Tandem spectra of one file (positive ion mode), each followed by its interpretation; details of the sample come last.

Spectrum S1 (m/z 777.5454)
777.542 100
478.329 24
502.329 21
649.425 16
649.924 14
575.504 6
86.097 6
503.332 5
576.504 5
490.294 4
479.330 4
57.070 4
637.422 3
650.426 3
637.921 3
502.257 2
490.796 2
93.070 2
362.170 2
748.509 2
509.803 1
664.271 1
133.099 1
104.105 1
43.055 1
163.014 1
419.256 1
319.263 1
Small ions: 93.070 C7H9+, 86.097 C5H12N+, 57.070 C4H9+. RT 9.2 min.

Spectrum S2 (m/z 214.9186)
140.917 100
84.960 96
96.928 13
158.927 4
Likely inorganic or metal-containing ion. RT 9.5 min.

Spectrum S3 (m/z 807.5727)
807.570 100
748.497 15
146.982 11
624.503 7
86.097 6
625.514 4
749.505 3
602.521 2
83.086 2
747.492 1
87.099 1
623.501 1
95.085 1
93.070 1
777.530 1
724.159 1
Ion formula probably C44H82NNaO8P+. Likely class: Glycerophospholipids. The selected precursor is its M+1 isotope peak. RT 9.3 min.

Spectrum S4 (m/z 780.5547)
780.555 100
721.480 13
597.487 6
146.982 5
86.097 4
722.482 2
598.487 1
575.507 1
A weak lead: PC 34:2, C42H80NO8P, [M+Na]+. RT 9.1 min.
Peak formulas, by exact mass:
- 780.555: C42H80NNaO8P+ (precursor)
- 721.480: C39H71NaO8P+
- 575.507: C37H67O4+
- 146.982: C2H5NaO4P+
- 86.097: C5H12N+

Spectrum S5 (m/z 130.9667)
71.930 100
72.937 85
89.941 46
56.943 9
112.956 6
Likely inorganic or metal-containing ion. RT 10.0 min.

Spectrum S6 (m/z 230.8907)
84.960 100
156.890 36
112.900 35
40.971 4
Likely inorganic or metal-containing ion. RT 9.6 min.

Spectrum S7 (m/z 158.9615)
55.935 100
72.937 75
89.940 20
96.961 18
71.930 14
Likely inorganic or metal-containing ion. RT 9.9 min.

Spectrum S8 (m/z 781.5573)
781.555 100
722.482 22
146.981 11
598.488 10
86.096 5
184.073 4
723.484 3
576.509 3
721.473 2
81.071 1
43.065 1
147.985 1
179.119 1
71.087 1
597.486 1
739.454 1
Composition C42H80NNaO8P+; not identified further. The selected precursor is its M+1 isotope peak. RT 9.3 min.

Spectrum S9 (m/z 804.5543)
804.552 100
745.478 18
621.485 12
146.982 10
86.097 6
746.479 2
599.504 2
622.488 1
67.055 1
Likely formula C44H80NO8P ([M+Na]+, ion C44H80NNaO8P+). Likely class: Glycerophospholipids. RT 8.4 min.
Peak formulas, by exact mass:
- 804.552: C44H80NNaO8P+ (precursor)
- 745.478: C41H71NaO8P+
- 146.982: C2H5NaO4P+
- 86.097: C5H12N+
- 67.055: C5H7+

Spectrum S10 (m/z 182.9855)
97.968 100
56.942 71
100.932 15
Probably not a sample metabolite as such: iron adduct ion, FeC5H7N2O2+. RT 9.6 min.

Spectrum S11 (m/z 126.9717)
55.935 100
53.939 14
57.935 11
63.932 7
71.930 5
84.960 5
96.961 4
Likely inorganic or metal-containing ion. RT 9.7 min.

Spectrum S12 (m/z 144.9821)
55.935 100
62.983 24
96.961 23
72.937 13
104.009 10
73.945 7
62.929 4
Likely inorganic or metal-containing ion. RT 9.8 min.

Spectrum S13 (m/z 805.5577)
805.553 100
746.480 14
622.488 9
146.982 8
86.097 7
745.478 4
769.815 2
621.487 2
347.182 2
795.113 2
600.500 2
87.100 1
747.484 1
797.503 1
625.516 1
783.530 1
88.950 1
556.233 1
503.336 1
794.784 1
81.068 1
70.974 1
A weak lead: PC 36:4, C44H80NO8P, [M+Na]+. The selected precursor is its M+1 isotope peak. RT 9.0 min.

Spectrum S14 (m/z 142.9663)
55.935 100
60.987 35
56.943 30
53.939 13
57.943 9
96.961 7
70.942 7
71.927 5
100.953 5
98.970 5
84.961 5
Ion formula probably C3H5Cl2O2+. Some main peaks are unassigned, so the spectrum may be mixed. RT 9.7 min.

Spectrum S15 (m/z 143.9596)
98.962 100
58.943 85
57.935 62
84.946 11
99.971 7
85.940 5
Likely inorganic or metal-containing ion. RT 9.0 min.

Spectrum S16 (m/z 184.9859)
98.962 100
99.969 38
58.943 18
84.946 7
Likely inorganic or metal-containing ion. RT 9.0 min.

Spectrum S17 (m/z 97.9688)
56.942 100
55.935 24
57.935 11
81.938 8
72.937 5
Likely inorganic or metal-containing ion. RT 9.6 min.

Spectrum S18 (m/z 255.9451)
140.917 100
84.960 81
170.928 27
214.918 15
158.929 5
Likely inorganic or metal-containing ion. RT 9.5 min.

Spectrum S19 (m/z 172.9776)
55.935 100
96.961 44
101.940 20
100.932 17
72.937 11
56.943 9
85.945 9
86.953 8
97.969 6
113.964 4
Likely inorganic or metal-containing ion. RT 9.7 min.

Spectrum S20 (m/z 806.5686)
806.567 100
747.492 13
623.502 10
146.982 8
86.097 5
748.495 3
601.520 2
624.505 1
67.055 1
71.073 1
Probably PC 36:3, C44H82NO8P, as [M+Na]+. RT 9.2 min.
Peak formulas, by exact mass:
- 806.567: C44H82NNaO8P+ (precursor)
- 747.492: C41H73NaO8P+
- 146.982: C2H5NaO4P+
- 86.097: C5H12N+
- 67.055: C5H7+

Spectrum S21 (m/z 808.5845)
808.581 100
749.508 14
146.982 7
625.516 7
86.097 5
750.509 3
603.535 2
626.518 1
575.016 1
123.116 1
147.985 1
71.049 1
Composition C44H84NNaO8P+; not identified further. Likely class: Glycerophospholipids. RT 8.8 min.
Peak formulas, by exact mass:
- 808.581: C44H84NNaO8P+ (precursor)
- 749.508: C41H75NaO8P+
- 146.982: C2H5NaO4P+
- 86.097: C5H12N+
- 71.049: C4H7O+

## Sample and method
Sample metadata: method: positive ESI, C18, iterative data-dependent MS/MS, collision energy 20 eV; run type: pooled QC
Data set: Apple Fruit Methanolic Extraction of Metabolites - Data Dependent LC-MSMS
